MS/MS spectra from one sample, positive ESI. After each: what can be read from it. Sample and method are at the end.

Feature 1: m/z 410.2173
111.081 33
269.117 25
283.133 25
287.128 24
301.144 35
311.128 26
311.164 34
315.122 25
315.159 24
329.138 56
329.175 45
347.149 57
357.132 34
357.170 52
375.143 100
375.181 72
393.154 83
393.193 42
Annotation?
Ion C21H32NO7+, likely [M+NH4]+ of C21H28O7; structure open. RT 6.0 min.
Fragment ions: 375.181 = C21H27O6+ (loss of H2O + NH3) | 357.170 = C21H25O5+ (loss of 2 H2O + NH3) | 347.149 = C19H23O6+ (loss of C2H9NO) | 329.175 = C20H25O4+ (loss of CH7NO3) | 329.138 = C19H21O5+ (loss of C2H11NO2) | 315.159 = C19H23O4+ (loss of C2H9NO3) | 315.122 = C18H19O5+ (loss of C3H13NO2) | 311.164 = C20H23O3+ (loss of CH9NO4) | 311.128 = C19H19O4+ (loss of C2H13NO3) | 301.144 = C18H21O4+ | 283.133 = C18H19O3+ | 111.081 = C7H11O+

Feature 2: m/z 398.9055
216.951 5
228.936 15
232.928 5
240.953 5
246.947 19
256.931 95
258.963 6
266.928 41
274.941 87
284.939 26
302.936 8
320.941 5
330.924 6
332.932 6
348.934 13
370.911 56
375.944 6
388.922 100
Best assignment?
Reads as inorganic or metal-containing ion. RT 0.6 min.

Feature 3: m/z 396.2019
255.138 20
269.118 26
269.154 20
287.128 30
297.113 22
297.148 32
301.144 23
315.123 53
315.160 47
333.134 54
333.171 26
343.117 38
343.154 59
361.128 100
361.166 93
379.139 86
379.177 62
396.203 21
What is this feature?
Ion C20H30NO7+, likely [M+NH4]+ of C20H26O7; structure open. RT 5.0 min.
Fragment ions: 396.203 = C20H30NO7+ precursor | 361.166 = C20H25O6+ (loss of H2O + NH3) | 343.154 = C20H23O5+ (loss of 2 H2O + NH3) | 333.171 = C19H25O5+ (loss of CH5NO2) | 333.134 = C18H21O6+ (loss of C2H9NO) | 315.160 = C19H23O4+ (loss of CH7NO3) | 315.123 = C18H19O5+ (loss of C2H11NO2) | 301.144 = C18H21O4+ (loss of C2H9NO3) | 297.148 = C19H21O3+ (loss of CH9NO4) | 297.113 = C18H17O4+ (loss of C2H13NO3) | 287.128 = C17H19O4+ | 269.154 = C18H21O2+ | 269.118 = C17H17O3+ | 255.138 = C17H19O2+

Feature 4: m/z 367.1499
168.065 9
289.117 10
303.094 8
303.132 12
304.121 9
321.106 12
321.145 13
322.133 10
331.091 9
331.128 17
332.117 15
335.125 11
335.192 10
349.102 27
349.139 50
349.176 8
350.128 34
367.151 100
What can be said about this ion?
The ion is C17H23N2O7+. A better scan would help confirm this. RT 2.4 min.

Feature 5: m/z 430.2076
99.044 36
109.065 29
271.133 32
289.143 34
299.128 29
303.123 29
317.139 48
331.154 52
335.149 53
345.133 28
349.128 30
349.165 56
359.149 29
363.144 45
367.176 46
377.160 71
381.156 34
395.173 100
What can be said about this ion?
Ion C20H32NO9+, likely [M+NH4]+ of C20H28O9; structure open. RT 6.0 min.
Fragment ions: 377.160 = C20H25O7+ (loss of 2 H2O + NH3) | 367.176 = C19H27O7+ (loss of CH5NO2) | 363.144 = C19H23O7+ (loss of CH9NO2) | 359.149 = C20H23O6+ (loss of H9NO3) | 349.165 = C19H25O6+ (loss of CH7NO3) | 349.128 = C18H21O7+ (loss of C2H11NO2) | 345.133 = C19H21O6+ (loss of CH11NO3) | 335.149 = C18H23O6+ (loss of C2H9NO3) | 331.154 = C19H23O5+ (loss of CH9NO4) | 317.139 = C18H21O5+ | 303.123 = C17H19O5+ | 299.128 = C18H19O4+ | 289.143 = C17H21O4+ | 271.133 = C17H19O3+ | 109.065 = C7H9O+ | 99.044 = C5H7O2+

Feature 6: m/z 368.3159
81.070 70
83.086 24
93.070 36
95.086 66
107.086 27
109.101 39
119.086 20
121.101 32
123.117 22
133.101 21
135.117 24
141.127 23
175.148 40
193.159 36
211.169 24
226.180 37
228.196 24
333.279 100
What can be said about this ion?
A weak lead: FA 20:1 amide of glycine, C22H41NO3, [M+H]+. RT 10.6 min.
Fragment ions: 333.279 = C22H37O2+ (loss of H2O + NH3) | 228.196 = C13H26NO2+ | 226.180 = C13H24NO2+ | 211.169 = C13H23O2+ | 193.159 = C13H21O+ | 175.148 = C13H19+ | 141.127 = C9H17O+ | 135.117 = C10H15+ | 133.101 = C10H13+ | 123.117 = C9H15+ | 121.101 = C9H13+ | 119.086 = C9H11+ | 109.101 = C8H13+ | 107.086 = C8H11+ | 95.086 = C7H11+ | 93.070 = C7H9+ | 83.086 = C6H11+ | 81.070 = C6H9+

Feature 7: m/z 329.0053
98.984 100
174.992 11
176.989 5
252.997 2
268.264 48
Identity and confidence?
Tentative composition C9H19Cl3O4P+. What was isolated is the M+2 isotope of that ion. RT 9.3 min.

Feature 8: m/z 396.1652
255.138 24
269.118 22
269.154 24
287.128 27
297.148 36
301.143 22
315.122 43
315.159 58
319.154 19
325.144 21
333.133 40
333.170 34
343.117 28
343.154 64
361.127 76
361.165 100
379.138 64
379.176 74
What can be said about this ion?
Ion C19H26NO8+, likely [M+NH4]+ of C19H22O8; structure open. RT 5.5 min.
Fragment ions: 343.117 = C19H19O6+ (loss of 2 H2O + NH3) | 333.133 = C18H21O6+ (loss of CH5NO2) | 319.154 = C18H23O5+ (loss of CH3NO3) | 315.122 = C18H19O5+ (loss of CH7NO3) | 301.143 = C18H21O4+ (loss of CH5NO4) | 287.128 = C17H19O4+ | 269.154 = C18H21O2+ | 269.118 = C17H17O3+ | 255.138 = C17H19O2+

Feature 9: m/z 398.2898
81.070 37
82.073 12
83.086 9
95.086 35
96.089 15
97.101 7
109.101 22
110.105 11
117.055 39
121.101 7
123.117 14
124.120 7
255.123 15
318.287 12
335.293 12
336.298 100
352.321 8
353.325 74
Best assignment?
Ion C22H40NO5+, likely [M+NH4]+ of C22H36O5; structure open. Some main peaks are unassigned, so the spectrum may be mixed. RT 10.9 min.

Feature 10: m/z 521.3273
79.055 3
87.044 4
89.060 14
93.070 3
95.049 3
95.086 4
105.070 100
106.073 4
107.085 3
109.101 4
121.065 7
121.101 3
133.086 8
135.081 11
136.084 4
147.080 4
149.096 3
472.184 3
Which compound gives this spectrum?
Low-mass fragments fit 135.081 C9H11O+, 133.086 C6H13O3+, 121.065 C8H9O+, 105.070 C8H9+, 89.060 C4H9O2+. Candidate ion formulas, none certain: C33H45O5+ 0.43. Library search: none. RT 10.2 min.

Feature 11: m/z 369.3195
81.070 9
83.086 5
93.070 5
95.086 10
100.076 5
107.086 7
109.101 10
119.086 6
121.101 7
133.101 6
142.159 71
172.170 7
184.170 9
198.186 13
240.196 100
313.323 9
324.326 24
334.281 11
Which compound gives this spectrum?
The ion is C22H42NO3+. What was isolated is the M+1 isotope of that ion. RT 10.7 min.

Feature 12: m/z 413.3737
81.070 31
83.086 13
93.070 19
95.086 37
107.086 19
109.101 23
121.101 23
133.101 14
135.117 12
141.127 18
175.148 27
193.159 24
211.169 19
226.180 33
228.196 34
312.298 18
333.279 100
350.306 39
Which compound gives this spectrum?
Low-mass fragments fit 141.127 C9H17O+, 135.117 C10H15+, 133.101 C10H13+, 121.101 C9H13+, 109.101 C8H13+, 107.086 C8H11+, 95.086 C7H11+, 93.070 C7H9+, 83.086 C6H11+, 81.070 C6H9+. Candidate ion formulas, none certain: C24H49N2O3+ 0.49. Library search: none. RT 10.6 min.

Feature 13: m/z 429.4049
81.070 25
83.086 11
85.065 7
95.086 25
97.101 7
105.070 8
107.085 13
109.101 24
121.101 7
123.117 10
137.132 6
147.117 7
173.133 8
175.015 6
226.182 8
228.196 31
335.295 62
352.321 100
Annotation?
Tentative composition C25H53N2O3+. A better scan would help confirm this. RT 10.8 min.
Fragment ions: 352.321 = C22H42NO2+ (loss of C3H11NO) | 228.196 = C13H26NO2+ | 173.133 = C13H17+ | 147.117 = C11H15+ | 137.132 = C10H17+ | 123.117 = C9H15+ | 121.101 = C9H13+ | 109.101 = C8H13+ | 107.085 = C8H11+ | 105.070 = C8H9+ | 97.101 = C7H13+ | 95.086 = C7H11+ | 85.065 = C5H9O+ | 83.086 = C6H11+ | 81.070 = C6H9+

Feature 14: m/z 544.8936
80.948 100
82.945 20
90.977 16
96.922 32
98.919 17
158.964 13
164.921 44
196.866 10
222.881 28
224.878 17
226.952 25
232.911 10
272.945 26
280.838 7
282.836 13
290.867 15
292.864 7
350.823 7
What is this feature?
Reads as inorganic or metal-containing ion. RT 0.6 min.

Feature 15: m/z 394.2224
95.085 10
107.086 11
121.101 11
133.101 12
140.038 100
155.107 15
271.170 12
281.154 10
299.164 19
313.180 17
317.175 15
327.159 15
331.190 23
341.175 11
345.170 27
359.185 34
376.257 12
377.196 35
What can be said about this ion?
Ion C21H32NO6+, likely [M+NH4]+ of C21H28O6; structure open. RT 8.7 min.
Fragment ions: 377.196 = C21H29O6+ (loss of NH3) | 359.185 = C21H27O5+ (loss of H2O + NH3) | 345.170 = C20H25O5+ (loss of CH7NO) | 341.175 = C21H25O4+ (loss of 2 H2O + NH3) | 331.190 = C20H27O4+ (loss of CH5NO2) | 327.159 = C20H23O4+ (loss of CH9NO2) | 317.175 = C19H25O4+ (loss of C2H7NO2) | 313.180 = C20H25O3+ (loss of CH7NO3) | 299.164 = C19H23O3+ (loss of C2H9NO3) | 281.154 = C19H21O2+ | 271.170 = C18H23O2+ | 155.107 = C9H15O2+ | 133.101 = C10H13+ | 121.101 = C9H13+ | 107.086 = C8H11+ | 95.085 = C7H11+

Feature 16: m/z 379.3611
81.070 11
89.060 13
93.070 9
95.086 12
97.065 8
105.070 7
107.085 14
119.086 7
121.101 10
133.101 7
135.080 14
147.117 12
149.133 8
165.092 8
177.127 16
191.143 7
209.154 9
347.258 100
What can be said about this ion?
Tentative composition C21H48NO4+. What was isolated is the M+1 isotope of that ion. RT 10.8 min.

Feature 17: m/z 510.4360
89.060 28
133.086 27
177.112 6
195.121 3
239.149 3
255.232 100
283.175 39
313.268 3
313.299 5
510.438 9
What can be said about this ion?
[M+NH4]+ of C27H56O7; a weak lead is CCCCCCCCCCCCCCCOCCOCCOCCOCCOCCOCCO or something close to it. RT 10.9 min.
Ranked candidates for C27H56O7 [M+NH4]+: CCCCCCCCCCCCCCCOCCOCCOCCOCCOCCOCCO (52%) | other (48%)
Fragment ions: 510.438 = C27H60NO7+ precursor | 283.175 = C12H27O7+ | 255.232 = C16H31O2+

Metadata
Source given for the study: Ocean Environmental Samples
Acquired on: Q Exactive
Method: Q Exactive
Title: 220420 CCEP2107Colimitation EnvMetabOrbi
